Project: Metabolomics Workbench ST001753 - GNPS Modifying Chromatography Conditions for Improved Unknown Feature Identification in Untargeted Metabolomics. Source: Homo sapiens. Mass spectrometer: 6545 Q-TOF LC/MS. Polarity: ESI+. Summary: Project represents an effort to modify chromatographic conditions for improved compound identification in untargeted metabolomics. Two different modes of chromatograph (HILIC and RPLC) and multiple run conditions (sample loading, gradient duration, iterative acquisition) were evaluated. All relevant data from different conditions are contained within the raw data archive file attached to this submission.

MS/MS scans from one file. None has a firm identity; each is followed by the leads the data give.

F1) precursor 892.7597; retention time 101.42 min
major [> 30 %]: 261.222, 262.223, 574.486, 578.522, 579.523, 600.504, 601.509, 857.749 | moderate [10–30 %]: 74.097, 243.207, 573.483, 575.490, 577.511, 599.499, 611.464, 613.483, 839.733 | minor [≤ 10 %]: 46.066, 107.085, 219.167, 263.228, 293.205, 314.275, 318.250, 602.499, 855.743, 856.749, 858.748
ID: Small ions: 107.085 C8H11+, 74.097 C4H12N+. No formula scored well. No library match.

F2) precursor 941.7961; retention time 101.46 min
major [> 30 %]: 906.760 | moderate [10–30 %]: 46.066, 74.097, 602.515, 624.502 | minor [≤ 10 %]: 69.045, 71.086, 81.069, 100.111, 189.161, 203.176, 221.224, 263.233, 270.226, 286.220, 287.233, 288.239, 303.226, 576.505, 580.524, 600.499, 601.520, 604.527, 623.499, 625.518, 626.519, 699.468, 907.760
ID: Losses from the precursor: H2O + NH3 to 906.760. Small ions: 100.111 C6H14N+, 74.097 C4H12N+, 69.045 C3H5N2+. No formula scored well. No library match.

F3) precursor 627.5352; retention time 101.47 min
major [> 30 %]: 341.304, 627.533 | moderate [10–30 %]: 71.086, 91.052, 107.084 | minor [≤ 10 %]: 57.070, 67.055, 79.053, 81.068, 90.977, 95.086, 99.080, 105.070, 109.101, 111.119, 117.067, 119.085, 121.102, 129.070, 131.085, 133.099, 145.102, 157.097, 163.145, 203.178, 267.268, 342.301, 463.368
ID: Small ions: 157.097 C7H13N2O2+, 131.085 C10H11+, 129.070 C10H9+, 119.085 C9H11+, 109.101 C8H13+, 105.070 C8H9+, 99.080 C6H11O+, 71.086 C5H11+, 57.070 C4H9+. No formula scored well. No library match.

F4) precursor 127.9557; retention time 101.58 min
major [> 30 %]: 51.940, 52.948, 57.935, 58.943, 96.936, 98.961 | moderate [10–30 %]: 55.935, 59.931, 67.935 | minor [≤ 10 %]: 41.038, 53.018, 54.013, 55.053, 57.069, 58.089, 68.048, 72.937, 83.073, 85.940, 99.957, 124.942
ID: Reads as inorganic or metal-containing ion.

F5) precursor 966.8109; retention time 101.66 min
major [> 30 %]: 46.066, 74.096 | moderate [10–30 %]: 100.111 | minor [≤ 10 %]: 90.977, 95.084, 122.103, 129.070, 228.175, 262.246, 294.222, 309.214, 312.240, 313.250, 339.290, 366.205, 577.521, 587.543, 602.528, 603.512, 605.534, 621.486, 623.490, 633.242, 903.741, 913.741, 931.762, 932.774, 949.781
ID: Small ions: 100.111 C6H14N+, 74.096 C4H12N+, 46.066 C2H8N+. No formula scored well. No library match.

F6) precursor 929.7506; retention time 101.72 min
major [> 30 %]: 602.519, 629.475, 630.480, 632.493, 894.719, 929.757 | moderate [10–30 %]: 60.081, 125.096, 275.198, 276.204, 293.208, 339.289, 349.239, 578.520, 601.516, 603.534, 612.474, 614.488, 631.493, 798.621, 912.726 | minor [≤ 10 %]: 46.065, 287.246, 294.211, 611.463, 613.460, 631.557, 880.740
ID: Losses from the precursor: NH3 to 912.726. Small ions: 125.096 C8H13O+, 60.081 C3H10N+, 46.065 C2H8N+. No formula scored well. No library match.

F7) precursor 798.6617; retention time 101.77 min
major [> 30 %]: 501.394 [C32H53O4+], 525.394 [C34H53O4+], 575.501 [C37H67O4+] | moderate [10–30 %]: 161.131, 576.504, 798.661 [C50H88NO6+ (precursor)] | minor [≤ 10 %]: 81.071, 86.060, 95.083, 184.073, 195.004, 236.923, 263.238, 265.246, 301.251, 313.274, 339.296, 465.392, 499.375, 502.397, 515.271, 517.512, 526.399, 527.403, 528.404, 575.988, 577.510, 771.932
ID: Best ion formula, uncertain: C50H88NO6+.

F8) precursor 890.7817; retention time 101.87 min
major [> 30 %]: 46.066, 261.221 [C18H29O+], 573.487 [C37H65O4+], 577.517 [C37H69O4+], 599.502, 855.743 [C55H99O6+ (H2O + NH3 lost)] | moderate [10–30 %]: 243.209 [C18H27+], 339.285, 575.499, 578.518, 591.530, 603.532 [C39H71O4+], 630.549, 837.725, 856.739 [C54H98NO6+ (CH6O lost)] | minor [≤ 10 %]: 67.055 [C5H7+], 74.097, 95.086, 147.119, 163.148 [C12H19+], 227.177, 313.272, 490.360, 571.472, 574.492, 600.508, 601.520 [C39H69O4+], 631.559
ID: C55H104NO7+; most likely C55H100O7 as [M+NH4]+. No structure assigned. Likely class: Glycerolipids.

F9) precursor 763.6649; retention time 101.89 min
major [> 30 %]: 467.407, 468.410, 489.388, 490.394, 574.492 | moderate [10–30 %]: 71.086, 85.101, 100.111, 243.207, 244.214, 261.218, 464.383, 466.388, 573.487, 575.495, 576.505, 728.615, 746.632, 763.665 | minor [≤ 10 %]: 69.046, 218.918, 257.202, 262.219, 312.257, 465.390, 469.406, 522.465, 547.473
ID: Small ions: 85.101 C6H13+, 71.086 C5H11+. No formula scored well. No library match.

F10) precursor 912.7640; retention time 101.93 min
major [> 30 %]: 599.502, 615.496 | moderate [10–30 %]: 283.017, 551.499 [C33H68NaO4+], 600.508, 617.511, 877.723, 895.737 [C55H100NaO7+ (NH3 lost)] | minor [≤ 10 %]: 46.065 [C2H8N+], 74.096 [C4H12N+], 97.064, 123.116 [C9H15+], 261.217, 278.216, 279.230 [C16H32NaO2+], 309.215, 313.272 [C19H37O3+], 489.359, 589.484, 590.477 [C36H64NO5+], 591.485, 597.488, 601.522, 613.481 [C37H66NaO5+], 616.500, 625.509, 653.541, 769.595
ID: Best ion formula, uncertain: C55H103NNaO7+. This ion alone may not settle the call.

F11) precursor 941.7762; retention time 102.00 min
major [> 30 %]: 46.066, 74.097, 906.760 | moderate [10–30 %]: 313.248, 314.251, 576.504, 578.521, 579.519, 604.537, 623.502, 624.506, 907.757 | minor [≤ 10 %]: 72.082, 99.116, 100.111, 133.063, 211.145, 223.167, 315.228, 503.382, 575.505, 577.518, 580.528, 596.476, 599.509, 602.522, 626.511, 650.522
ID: Small ions: 99.116 C7H15+, 74.097 C4H12N+. No formula scored well. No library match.

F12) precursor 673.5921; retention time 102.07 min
major [> 30 %]: 305.248 [C20H33O2+], 369.350 [C27H45+] | moderate [10–30 %]: 175.148 [C13H19+], 370.351, 673.588 [C47H77O2+ (precursor)] | minor [≤ 10 %]: 67.055, 81.071 [C6H9+], 83.085 [C6H11+], 97.101 [C7H13+], 109.101 [C8H13+], 135.116 [C10H15+], 147.117, 161.131 [C12H17+], 163.147, 167.106 [C10H15O2+], 177.163, 189.162, 205.197, 211.147 [C16H19+], 215.179 [C16H23+], 233.226 [C17H29+], 234.225, 259.237, 273.183, 287.271, 303.231 [C20H31O2+], 371.370, 465.373
ID: Likely the lipid CE 20:4 (C47H76O2, [M+H]+).

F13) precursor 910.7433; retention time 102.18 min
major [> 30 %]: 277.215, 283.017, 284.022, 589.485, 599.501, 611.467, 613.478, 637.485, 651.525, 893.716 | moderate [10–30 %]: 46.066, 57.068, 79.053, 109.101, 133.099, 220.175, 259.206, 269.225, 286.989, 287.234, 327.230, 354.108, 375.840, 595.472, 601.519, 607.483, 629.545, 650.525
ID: Losses from the precursor: NH3 to 893.716. Small ions: 109.101 C8H13+, 46.066 C2H8N+. No formula scored well. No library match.

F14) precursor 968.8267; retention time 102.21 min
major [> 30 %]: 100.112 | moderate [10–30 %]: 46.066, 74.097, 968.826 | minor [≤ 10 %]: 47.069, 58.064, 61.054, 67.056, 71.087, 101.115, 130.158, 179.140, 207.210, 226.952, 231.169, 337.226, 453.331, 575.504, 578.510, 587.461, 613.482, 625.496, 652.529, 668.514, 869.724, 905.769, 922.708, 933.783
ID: Small ions: 100.112 C6H14N+, 74.097 C4H12N+. No formula scored well. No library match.

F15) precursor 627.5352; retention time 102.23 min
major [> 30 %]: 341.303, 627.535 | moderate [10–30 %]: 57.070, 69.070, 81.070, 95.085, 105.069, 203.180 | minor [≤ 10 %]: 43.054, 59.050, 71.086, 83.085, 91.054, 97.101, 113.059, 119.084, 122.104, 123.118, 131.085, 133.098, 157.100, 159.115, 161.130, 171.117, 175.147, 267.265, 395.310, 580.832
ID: Small ions: 171.117 C13H15+, 131.085 C10H11+, 113.059 C6H9O2+, 97.101 C7H13+, 95.085 C7H11+, 91.054 C7H7+, 83.085 C6H11+, 81.070 C6H9+, 71.086 C5H11+, 69.070 C5H9+, 57.070 C4H9+, 43.054 C3H7+. No formula scored well. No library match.

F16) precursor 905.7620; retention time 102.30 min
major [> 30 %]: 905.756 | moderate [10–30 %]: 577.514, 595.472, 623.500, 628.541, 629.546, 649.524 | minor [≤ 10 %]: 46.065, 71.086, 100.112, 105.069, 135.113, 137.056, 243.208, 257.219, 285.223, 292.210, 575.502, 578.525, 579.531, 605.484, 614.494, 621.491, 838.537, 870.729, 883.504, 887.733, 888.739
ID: Small ions: 105.069 C8H9+, 100.112 C6H14N+, 71.086 C5H11+, 46.065 C2H8N+. No formula scored well. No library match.

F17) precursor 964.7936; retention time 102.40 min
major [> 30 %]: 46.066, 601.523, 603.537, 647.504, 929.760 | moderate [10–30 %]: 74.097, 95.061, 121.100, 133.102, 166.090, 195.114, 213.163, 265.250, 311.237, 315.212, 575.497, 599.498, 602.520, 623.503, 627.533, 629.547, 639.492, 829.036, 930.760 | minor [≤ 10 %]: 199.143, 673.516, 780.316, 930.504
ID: Small ions: 121.100 C9H13+, 95.061 C5H7N2+. No formula scored well. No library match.

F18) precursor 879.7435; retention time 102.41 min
major [> 30 %]: 285.221 [C20H29O+], 577.518 [C37H69O4+], 623.499 | moderate [10–30 %]: 183.114, 197.080 [C10H13O4+], 243.210 [C18H27+], 259.204 [C18H27O+], 267.211 [C20H27+], 313.270, 595.478, 597.489, 599.488, 603.532 [C39H71O4+], 624.499 | minor [≤ 10 %]: 46.064, 97.100 [C7H13+], 126.097, 155.086 [C12H11+], 294.931, 380.280, 393.304, 551.500, 560.316, 578.527, 605.543, 637.487, 817.123, 861.740
ID: C57H99O6+; most likely C57H98O6 as [M+H]+. No structure assigned.

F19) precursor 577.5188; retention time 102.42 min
major [> 30 %]: 577.518 [C37H69O4+ (precursor)] | moderate [10–30 %]: 69.070 [C5H9+], 71.086 [C5H11+], 83.085 [C6H11+], 97.100 [C7H13+], 109.101 [C8H13+], 265.253 [C18H33O+] | minor [≤ 10 %]: 55.055 [C4H7+], 57.070 [C4H9+], 67.055 [C5H7+], 81.070 [C6H9+], 85.066 [C5H9O+], 85.100 [C6H13+], 93.070 [C7H9+], 95.085 [C7H11+], 111.116 [C8H15+], 113.134, 121.100, 123.117 [C9H15+], 135.117 [C10H15+], 139.149 [C10H19+], 165.163 [C12H21+], 221.223, 222.226, 239.237 [C16H31O+], 247.241 [C18H31+], 369.356, 462.179
ID: C37H69O4+; most likely C37H70O5 as [M+H-H2O]+. No structure assigned. Likely class: Glycerolipids.
